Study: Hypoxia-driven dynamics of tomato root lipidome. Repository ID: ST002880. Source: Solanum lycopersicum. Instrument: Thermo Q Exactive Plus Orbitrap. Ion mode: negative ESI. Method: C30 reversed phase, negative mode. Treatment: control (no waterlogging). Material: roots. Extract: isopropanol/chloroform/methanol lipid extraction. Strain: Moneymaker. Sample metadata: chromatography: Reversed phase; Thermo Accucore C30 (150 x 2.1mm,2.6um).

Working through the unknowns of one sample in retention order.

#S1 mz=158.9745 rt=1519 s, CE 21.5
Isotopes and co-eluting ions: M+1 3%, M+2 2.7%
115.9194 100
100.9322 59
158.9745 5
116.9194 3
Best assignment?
Likely inorganic or metal-containing ion.

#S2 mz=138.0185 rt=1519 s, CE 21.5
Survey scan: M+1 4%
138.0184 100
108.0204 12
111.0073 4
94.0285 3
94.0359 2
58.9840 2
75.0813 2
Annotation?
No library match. No confident formula. Mass differences fit HCN to 111.0073, CO2 to 94.0285.

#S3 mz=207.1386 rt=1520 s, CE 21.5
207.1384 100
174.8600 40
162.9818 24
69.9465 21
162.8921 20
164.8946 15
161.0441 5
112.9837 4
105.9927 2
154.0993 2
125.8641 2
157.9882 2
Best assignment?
Likely inorganic or metal-containing ion. The spectrum may be mixed.

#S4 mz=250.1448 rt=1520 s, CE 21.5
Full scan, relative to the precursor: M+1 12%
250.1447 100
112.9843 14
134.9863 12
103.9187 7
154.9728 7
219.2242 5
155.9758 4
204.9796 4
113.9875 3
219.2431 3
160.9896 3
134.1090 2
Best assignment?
Likely inorganic or metal-containing ion.

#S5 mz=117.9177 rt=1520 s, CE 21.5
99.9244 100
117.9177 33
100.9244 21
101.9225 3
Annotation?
Likely inorganic or metal-containing ion. A better scan would help confirm this. The spectrum may be mixed.

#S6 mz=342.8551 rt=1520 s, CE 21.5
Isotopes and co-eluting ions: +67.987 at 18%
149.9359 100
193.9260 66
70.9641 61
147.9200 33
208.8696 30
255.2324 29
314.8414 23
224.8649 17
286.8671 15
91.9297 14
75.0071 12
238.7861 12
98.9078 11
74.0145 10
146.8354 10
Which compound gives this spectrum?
Likely inorganic or metal-containing ion.

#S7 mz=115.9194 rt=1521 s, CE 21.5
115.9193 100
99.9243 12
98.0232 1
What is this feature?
Likely inorganic or metal-containing ion.

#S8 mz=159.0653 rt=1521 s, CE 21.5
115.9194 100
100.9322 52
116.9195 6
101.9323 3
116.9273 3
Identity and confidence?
Likely inorganic or metal-containing ion. The spectrum may be mixed.
